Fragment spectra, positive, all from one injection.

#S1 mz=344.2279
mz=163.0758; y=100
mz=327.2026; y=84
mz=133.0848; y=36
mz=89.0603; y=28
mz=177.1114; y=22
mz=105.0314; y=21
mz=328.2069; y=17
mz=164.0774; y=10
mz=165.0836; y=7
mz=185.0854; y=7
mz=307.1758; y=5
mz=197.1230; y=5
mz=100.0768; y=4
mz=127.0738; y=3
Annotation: Best ion formula, uncertain: C14H34NO8+. This scan alone may not settle the call. Retention time: 2.1 min.

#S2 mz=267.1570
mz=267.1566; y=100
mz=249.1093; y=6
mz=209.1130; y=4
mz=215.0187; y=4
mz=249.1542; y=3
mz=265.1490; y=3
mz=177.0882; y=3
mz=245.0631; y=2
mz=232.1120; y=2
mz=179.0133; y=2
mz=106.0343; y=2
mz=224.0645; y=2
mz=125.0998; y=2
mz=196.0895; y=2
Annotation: Composition C13H24NaO4+; not identified further. This scan alone may not settle the call. Retention time: 2.4 min.

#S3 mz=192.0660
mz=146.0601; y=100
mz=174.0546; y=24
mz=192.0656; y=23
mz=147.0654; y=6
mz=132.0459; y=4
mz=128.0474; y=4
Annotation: Likely (2-oxo-2,3-dihydro-1H-indol-3-yl)acetic acid, O=C(O)CC1C(O)=Nc2ccccc21 (C10H9NO3, [M+H]+). Confidence 0.78. Retention time: 2.2 min.
Ranked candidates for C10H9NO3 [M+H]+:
(2-oxo-2,3-dihydro-1H-indol-3-yl)acetic acid, O=C(O)CC1C(O)=Nc2ccccc21 0.78
4-hydroxy-1,2-dihydroquinoline-2-carboxylic acid, O=C(O)C1C=C(O)c2ccccc2N1 0.03
other 0.19
Fragment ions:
146.0601 C9H8NO+
174.0546 C10H8NO2+
192.0656 C10H10NO3+ (precursor)

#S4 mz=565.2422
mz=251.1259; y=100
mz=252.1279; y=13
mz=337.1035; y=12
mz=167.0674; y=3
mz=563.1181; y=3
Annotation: Best ion formula, uncertain: C30H38NaO9+. Confidence 0.57. Retention time: 2.1 min.
Fragment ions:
251.1259 C12H20NaO4+
337.1035 C18H18NaO5+

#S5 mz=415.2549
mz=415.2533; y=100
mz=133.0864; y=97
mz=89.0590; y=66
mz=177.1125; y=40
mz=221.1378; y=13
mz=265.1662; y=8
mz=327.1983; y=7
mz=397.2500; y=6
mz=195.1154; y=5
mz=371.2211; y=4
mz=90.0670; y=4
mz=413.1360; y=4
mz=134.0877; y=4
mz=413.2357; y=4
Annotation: Likely Nonaethylene glycol, OCCOCCOCCOCCOCCOCCOCCOCCOCCO (C18H38O10, [M+H]+). Confidence 0.83. Retention time: 2.4 min.
Ranked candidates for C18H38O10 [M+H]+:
Nonaethylene glycol, OCCOCCOCCOCCOCCOCCOCCOCCOCCO 0.83
other 0.17
Fragment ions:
89.0590 C4H9O2+ (piece *CCOCCO)
133.0864 C6H13O3+ (piece *CCOCCOCCO)
177.1125 C8H17O4+ (piece *CCOCCOCCOCCO)
221.1378 C10H21O5+ (piece *CCOCCOCCOCCOCCO)
415.2533 C18H39O10+ (precursor)

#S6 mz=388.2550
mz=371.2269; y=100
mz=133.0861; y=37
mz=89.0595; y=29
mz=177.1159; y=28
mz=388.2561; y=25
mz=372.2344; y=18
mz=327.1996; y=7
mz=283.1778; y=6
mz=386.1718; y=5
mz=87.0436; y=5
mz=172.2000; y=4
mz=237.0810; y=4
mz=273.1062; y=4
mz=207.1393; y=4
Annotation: Likely Octaethylene glycol, OCCOCCOCCOCCOCCOCCOCCOCCO (C16H34O9, [M+NH4]+). This scan alone may not settle the call. Confidence 0.78. Retention time: 2.3 min.
Ranked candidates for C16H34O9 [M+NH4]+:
Octaethylene glycol, OCCOCCOCCOCCOCCOCCOCCOCCO 0.78
other 0.22
Fragment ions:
87.0436 C4H7O2+
89.0595 C4H9O2+ (piece *CCOCCO)
133.0861 C6H13O3+ (piece *CCOCCOCCO)
371.2269 C16H35O9+
388.2561 C16H38NO9+ (precursor)

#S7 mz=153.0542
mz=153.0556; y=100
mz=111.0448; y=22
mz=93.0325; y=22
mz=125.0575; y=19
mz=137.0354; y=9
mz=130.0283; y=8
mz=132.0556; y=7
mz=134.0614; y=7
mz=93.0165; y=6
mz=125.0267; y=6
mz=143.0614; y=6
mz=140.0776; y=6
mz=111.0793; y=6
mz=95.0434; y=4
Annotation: C8H9O3+; most likely C8H8O3 as [M+H]+. No structure assigned. Retention time: 2.2 min.

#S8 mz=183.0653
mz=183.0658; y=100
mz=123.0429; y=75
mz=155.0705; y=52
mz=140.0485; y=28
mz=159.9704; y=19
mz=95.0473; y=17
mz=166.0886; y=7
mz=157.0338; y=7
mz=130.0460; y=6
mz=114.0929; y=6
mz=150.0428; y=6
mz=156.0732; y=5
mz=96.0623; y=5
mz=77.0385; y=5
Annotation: Composition C9H11O4+; not identified further. Retention time: 2.4 min.

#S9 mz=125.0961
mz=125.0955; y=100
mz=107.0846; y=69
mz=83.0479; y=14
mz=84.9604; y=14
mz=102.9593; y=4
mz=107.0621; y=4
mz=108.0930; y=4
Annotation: C8H13O+; most likely C8H12O as [M+H]+. No structure assigned. This scan alone may not settle the call. Confidence 0.77. Retention time: 2.2 min.
Ranked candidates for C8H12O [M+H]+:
6-Methyl-3,5-heptadien-2-one, CC(=O)C=CC=C(C)C 0.12
2,4-Octadienal, CCCC=CC=CC=O 0.05
3,6-dimethylcyclohex-2-en-1-one, CC1=CC(=O)C(C)CC1 0.04
3,5-Dimethyl-2-cyclohexen-1-one, CC1=CC(=O)CC(C)C1 0.03
other 0.76
Fragment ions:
107.0846 C8H11+
125.0955 C8H13O+ (precursor)

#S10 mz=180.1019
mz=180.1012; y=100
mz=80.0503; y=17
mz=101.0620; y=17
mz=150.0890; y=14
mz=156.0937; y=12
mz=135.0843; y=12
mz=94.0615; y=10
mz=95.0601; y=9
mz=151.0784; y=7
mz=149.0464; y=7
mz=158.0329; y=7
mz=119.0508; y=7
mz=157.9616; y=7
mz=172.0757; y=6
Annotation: Best ion formula, uncertain: C10H14NO2+. Retention time: 2.1 min.

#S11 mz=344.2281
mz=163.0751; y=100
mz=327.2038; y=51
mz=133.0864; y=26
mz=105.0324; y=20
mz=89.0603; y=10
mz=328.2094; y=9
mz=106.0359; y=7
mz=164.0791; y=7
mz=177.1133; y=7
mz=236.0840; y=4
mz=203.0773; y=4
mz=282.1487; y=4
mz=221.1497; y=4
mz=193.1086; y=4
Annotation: [M+NH4]+ of C14H30O8; best candidate, uncertain: heptaethylene glycol, OCCOCCOCCOCCOCCOCCOCCO. This scan alone may not settle the call. Confidence 0.52. Retention time: 2.1 min.
Ranked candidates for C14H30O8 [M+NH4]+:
heptaethylene glycol, OCCOCCOCCOCCOCCOCCOCCO 0.52
other 0.48
Fragment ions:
89.0603 C4H9O2+
133.0864 C6H13O3+
163.0751 C10H11O2+

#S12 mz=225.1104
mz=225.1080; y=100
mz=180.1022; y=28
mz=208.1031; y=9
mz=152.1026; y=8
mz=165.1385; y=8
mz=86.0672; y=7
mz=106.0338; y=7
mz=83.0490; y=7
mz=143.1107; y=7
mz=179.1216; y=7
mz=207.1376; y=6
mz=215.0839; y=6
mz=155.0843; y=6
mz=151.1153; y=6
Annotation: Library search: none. No formula scored well. Small ions: 83.0490 C5H7O+. Retention time: 2.4 min.

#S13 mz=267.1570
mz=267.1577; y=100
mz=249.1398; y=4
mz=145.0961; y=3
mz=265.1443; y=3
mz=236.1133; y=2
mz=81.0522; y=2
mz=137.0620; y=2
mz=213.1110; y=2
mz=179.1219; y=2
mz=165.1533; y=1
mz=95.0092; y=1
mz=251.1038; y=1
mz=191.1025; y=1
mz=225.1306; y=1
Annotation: Composition C13H24NaO4+; not identified further. This scan alone may not settle the call. Retention time: 2.4 min.

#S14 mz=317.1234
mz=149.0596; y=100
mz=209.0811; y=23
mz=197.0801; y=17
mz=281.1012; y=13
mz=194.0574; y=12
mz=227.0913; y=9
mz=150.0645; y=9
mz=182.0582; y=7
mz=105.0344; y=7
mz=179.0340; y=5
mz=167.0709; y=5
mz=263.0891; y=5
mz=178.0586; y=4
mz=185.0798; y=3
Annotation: C14H21O8+; most likely C14H20O8 as [M+H]+. No structure assigned. Confidence 0.89. Retention time: 2.1 min.
Fragment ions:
105.0344 C7H5O+
149.0596 C9H9O2+
167.0709 C9H11O3+
194.0574 C10H10O4+•
197.0801 C10H13O4+
209.0811 C11H13O4+
227.0913 C11H15O5+
281.1012 C14H17O6+

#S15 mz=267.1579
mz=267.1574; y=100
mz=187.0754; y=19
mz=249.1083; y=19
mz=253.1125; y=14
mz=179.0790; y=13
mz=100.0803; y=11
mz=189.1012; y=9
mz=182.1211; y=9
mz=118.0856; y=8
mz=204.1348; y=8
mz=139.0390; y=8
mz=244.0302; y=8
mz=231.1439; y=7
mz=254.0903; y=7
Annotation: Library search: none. No formula scored well. Small ions: 139.0390 C7H7O3+. Retention time: 2.3 min.

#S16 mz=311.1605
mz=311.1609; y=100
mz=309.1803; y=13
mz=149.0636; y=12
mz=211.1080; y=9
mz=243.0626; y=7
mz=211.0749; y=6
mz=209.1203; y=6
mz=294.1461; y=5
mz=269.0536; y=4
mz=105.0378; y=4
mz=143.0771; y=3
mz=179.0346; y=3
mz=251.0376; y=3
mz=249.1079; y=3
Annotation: Best ion formula, uncertain: C15H23N2O5+. The call may need more than this one scan. Retention time: 2.1 min.

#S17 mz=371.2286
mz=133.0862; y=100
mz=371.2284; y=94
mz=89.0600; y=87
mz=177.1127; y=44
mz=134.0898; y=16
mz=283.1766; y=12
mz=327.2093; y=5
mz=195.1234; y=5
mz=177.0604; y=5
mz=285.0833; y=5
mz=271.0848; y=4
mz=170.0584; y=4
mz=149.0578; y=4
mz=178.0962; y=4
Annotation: Composition C16H35O9+; not identified further. This scan alone may not settle the call. Confidence 0.97. Retention time: 2.3 min.
Fragment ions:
89.0600 C4H9O2+
133.0862 C6H13O3+
177.1127 C8H17O4+
195.1234 C8H19O5+
371.2284 C16H35O9+ (precursor)

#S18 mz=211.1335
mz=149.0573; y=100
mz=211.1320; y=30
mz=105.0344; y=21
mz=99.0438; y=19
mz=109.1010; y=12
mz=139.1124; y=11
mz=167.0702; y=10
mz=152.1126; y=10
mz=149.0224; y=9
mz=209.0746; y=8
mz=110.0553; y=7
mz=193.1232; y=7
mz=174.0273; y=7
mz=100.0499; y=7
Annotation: Composition C12H19O3+; not identified further. This scan alone may not settle the call. Retention time: 2.1 min.

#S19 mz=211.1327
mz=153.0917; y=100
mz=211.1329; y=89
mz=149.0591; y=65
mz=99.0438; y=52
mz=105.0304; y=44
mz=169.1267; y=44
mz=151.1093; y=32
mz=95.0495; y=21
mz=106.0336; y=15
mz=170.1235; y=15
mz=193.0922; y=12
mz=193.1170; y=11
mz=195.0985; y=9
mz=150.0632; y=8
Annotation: C12H19O3+; most likely C12H18O3 as [M+H]+. No structure assigned. This scan alone may not settle the call. Confidence 0.78. Retention time: 2.1 min.
Ranked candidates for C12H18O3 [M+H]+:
CC(=O)C=CC1C2(C)CC(O)CC1(C)O2 0.10
other 0.90
Fragment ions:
95.0495 C6H7O+
99.0438 C5H7O2+
149.0591 C9H9O2+
153.0917 C9H13O2+
211.1329 C12H19O3+ (precursor)

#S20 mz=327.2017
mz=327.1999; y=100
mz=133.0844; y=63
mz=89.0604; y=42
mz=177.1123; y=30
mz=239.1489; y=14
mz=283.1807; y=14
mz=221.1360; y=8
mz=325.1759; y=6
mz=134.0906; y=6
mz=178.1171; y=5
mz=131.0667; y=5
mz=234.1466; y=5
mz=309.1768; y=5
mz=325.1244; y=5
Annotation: Best ion formula, uncertain: C14H31O8+. This scan alone may not settle the call. Confidence 0.88. Retention time: 2.1 min.
Fragment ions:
89.0604 C4H9O2+
177.1123 C8H17O4+
239.1489 C10H23O6+
327.1999 C14H31O8+ (precursor)

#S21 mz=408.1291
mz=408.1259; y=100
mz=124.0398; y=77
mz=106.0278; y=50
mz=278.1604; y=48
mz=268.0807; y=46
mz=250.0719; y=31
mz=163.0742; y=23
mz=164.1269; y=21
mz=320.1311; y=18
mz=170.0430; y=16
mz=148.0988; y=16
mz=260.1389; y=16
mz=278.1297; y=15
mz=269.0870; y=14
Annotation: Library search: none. No formula scored well. Small ions: 124.0398 C6H6NO2+. Retention time: 2.3 min.

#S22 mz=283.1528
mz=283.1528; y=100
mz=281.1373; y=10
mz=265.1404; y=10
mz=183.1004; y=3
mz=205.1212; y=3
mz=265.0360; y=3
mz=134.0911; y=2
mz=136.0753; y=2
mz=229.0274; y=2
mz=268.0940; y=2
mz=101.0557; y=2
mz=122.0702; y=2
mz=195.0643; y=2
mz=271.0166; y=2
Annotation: Best ion formula, uncertain: C15H23O5+. This scan alone may not settle the call. Retention time: 2.3 min.

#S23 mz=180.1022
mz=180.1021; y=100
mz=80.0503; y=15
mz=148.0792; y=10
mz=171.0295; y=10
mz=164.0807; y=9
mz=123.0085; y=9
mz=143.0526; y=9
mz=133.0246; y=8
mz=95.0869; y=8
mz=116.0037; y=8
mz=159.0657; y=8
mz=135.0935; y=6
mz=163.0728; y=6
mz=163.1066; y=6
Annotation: Best ion formula, uncertain: C10H14NO2+. Retention time: 2.2 min.

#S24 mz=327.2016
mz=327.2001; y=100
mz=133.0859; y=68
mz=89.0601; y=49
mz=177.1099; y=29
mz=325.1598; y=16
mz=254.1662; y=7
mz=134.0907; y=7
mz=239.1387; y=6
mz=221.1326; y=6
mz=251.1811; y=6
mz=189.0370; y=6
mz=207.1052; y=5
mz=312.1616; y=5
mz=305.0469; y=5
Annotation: [M+H]+ of C14H30O8; best candidate, uncertain: heptaethylene glycol, OCCOCCOCCOCCOCCOCCOCCO. Confidence 0.60. Retention time: 2.1 min.
Ranked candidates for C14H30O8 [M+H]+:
heptaethylene glycol, OCCOCCOCCOCCOCCOCCOCCO 0.60
other 0.40
Fragment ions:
89.0601 C4H9O2+
133.0859 C6H13O3+
327.2001 C14H31O8+ (precursor)

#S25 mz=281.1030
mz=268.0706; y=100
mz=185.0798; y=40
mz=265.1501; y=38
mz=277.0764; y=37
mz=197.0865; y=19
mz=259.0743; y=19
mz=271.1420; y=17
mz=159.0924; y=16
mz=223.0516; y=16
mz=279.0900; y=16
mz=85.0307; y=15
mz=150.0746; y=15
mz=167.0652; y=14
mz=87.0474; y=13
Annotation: Best ion formula, uncertain: C14H17O6+. This scan alone may not settle the call. Much of the strong signal is not assigned to this ion. Retention time: 2.1 min.

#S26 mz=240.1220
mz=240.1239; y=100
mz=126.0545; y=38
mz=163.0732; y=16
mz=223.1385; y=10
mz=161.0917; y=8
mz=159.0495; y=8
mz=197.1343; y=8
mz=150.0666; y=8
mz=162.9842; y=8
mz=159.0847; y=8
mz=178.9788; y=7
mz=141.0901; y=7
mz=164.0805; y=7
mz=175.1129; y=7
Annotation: Best ion formula, uncertain: C12H18NO4+. This scan alone may not settle the call. Retention time: 2.2 min.

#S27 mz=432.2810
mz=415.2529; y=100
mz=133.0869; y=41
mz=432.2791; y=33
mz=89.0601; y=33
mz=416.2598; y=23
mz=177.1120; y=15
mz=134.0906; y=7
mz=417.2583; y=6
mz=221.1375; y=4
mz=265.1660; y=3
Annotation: [M+NH4]+ of C18H38O10; best candidate, uncertain: Nonaethylene glycol, OCCOCCOCCOCCOCCOCCOCCOCCOCCO. Another ion of the same compound would help confirm this. Confidence 0.51. Retention time: 2.4 min.
Fragment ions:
89.0601 C4H9O2+
133.0869 C6H13O3+
177.1120 C8H17O4+
415.2529 C18H39O10+
432.2791 C18H42NO10+ (precursor)

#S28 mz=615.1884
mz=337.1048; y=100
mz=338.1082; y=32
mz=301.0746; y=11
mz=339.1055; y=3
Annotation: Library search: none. No formula scored well. Retention time: 2.2 min.

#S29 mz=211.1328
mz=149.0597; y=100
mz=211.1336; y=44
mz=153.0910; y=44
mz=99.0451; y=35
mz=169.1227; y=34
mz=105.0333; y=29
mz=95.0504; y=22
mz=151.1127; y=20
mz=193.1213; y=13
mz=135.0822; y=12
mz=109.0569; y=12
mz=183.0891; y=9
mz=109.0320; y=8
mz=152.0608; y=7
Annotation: C12H19O3+; most likely C12H18O3 as [M+H]+. No structure assigned. This scan alone may not settle the call. Confidence 0.89. Retention time: 2.2 min.
Fragment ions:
105.0333 C7H5O+
149.0597 C9H9O2+
151.1127 C10H15O+
153.0910 C9H13O2+
169.1227 C10H17O2+
193.1213 C12H17O2+
211.1336 C12H19O3+ (precursor)

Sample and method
Organism or sample type: Homo sapiens
Mass spectrometer: maXis
Material: feces
Data set: Danone fermentation study
Tags: fecal, fermentation, fermented foods
Accession: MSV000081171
